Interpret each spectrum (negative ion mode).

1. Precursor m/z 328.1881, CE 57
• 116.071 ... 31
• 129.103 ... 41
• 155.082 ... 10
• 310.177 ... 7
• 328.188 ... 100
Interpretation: Ion formula C15H26N3O5-; adduct and structure open. A better scan would help confirm this. RT = 52 s.
Annotated peaks: 116.071 C5H10NO2-; 129.103 C6H13N2O-; 155.082 C7H11N2O2-; 310.177 C15H24N3O4- (loss of H2O); 328.188 C15H26N3O5- precursor

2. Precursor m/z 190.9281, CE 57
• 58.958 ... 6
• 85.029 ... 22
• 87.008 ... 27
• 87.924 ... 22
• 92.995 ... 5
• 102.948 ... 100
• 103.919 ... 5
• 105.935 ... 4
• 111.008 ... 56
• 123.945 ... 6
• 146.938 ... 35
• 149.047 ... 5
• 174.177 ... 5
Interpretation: Reads as inorganic or metal-containing ion. RT = 46 s

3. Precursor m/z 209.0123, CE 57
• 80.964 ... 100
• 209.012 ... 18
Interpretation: C6H9O6S-; most likely C6H10O6S as [M-H]-. No structure assigned. RT = 47 s.
Annotated peaks: 80.964 HO3S-; 209.012 C6H9O6S- precursor

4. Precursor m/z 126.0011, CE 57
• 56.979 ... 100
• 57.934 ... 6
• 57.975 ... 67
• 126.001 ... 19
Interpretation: C5H4NOS-; most likely C5H5NOS as [M-H]-. No structure assigned. RT = 45 s.
Annotated peaks: 56.979 C2HS- (loss of C3H3NO); 57.975 CNS- (loss of C4H4O); 126.001 C5H4NOS- precursor

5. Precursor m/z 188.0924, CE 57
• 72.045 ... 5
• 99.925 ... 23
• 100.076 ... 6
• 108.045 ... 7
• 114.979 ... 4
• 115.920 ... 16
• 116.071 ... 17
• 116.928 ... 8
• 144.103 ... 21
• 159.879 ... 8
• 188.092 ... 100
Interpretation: C8H14NO4-; most likely C8H15NO4 as [M-H]-. No structure assigned. RT = 50 s

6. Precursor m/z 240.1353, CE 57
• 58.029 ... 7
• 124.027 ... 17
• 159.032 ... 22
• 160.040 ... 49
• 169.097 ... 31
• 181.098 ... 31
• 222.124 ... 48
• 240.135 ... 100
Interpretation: Ion formula C11H18N3O3-; adduct and structure open. Class: Carboxylic acids and derivatives. RT = 51 s.
Annotated peaks: 58.029 C2H4NO-; 169.097 C8H13N2O2- (loss of C3H5NO); 181.098 C9H13N2O2- (loss of C2H5NO); 222.124 C11H16N3O2- (loss of H2O); 240.135 C11H18N3O3- precursor

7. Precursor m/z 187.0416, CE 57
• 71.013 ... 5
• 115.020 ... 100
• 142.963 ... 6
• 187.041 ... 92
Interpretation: Ranked ion formulas (unconfirmed): C8H11O3S- (46% of fragment height). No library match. RT = 44 s

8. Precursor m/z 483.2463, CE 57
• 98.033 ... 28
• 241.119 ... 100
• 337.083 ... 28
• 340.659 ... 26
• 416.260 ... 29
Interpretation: Ion formula C22H35N4O8-; adduct and structure open. Another ion of the same compound would help confirm this. RT = 52 s

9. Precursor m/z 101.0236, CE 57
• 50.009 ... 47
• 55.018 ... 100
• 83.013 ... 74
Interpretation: Tentative composition C4H5O3-. RT = 44 s.
Annotated peaks: 55.018 C3H3O- (loss of CH2O2); 83.013 C4H3O2- (loss of H2O)

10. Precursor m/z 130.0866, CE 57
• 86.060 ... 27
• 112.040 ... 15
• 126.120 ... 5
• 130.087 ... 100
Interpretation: Tentative composition C6H12NO2-. The spectrum may be mixed. RT = 46 s.
Annotated peaks: 86.060 C4H8NO- (loss of C2H4O); 130.087 C6H12NO2- precursor

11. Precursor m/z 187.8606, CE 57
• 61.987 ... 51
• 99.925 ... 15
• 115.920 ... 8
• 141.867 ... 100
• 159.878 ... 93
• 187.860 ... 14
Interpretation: Reads as inorganic or metal-containing ion. RT = 43 s

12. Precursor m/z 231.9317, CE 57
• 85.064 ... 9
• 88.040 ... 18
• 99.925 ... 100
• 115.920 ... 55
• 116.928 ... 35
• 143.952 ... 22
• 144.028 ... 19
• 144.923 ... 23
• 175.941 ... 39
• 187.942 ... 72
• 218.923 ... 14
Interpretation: Reads as inorganic or metal-containing ion. RT = 48 s

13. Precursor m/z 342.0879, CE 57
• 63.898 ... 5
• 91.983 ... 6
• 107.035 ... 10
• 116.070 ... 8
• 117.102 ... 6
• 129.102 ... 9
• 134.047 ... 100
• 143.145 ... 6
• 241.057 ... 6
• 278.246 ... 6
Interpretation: Tentative composition C12H16N5O5S-. RT = 49 s.
Annotated peaks: 116.070 C5H10NO2-; 129.102 C6H13N2O-; 134.047 C5H4N5-; 241.057 C8H9N4O5-
Candidates for C11H15N5O3S [M+HCOO]-, with the chance of each: 5'-methylthioadenosine, CSCC1OC(n2cnc3c(N)ncnc32)C(O)C1O: 30%; not listed: 70%

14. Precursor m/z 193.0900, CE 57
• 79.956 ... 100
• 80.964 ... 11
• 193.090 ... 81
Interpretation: [M-H]- of C8H18O3S; best candidate, uncertain: octane-1-sulfonic acid, CCCCCCCCS(=O)(=O)O. Class: Organic sulfonic acids and derivatives. RT = 45 s.
Annotated peaks: 80.964 HO3S-; 193.090 C8H17O3S- precursor
Candidates for C8H18O3S [M-H]-, with the chance of each: octane-1-sulfonic acid, CCCCCCCCS(=O)(=O)O: 69%; not listed: 31%

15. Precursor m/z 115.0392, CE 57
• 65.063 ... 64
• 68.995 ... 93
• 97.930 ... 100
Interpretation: Ion formula C5H7O3-; adduct and structure open. A better scan would help confirm this. Much of the strong signal is not assigned to this ion. RT = 50 s

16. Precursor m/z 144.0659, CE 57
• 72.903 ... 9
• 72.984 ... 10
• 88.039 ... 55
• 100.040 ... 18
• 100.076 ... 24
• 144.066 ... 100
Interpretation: Tentative composition C6H10NO3-. RT = 52 s.
Annotated peaks: 88.039 C3H6NO2- (loss of C3H4O); 100.040 C4H6NO2- (loss of C2H4O); 100.076 C5H10NO- (loss of CO2); 144.066 C6H10NO3- precursor

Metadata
MS platform: Thermo Q Exactive HF hybrid Orbitrap
Run type: medium control
Material: bacterial growth medium
Dose: 20 µM
Medium: Brain Heart Infusion
Treatment: PicrotinPicrotoxinin
Sample: sample source: bacterial growth media
Dataset: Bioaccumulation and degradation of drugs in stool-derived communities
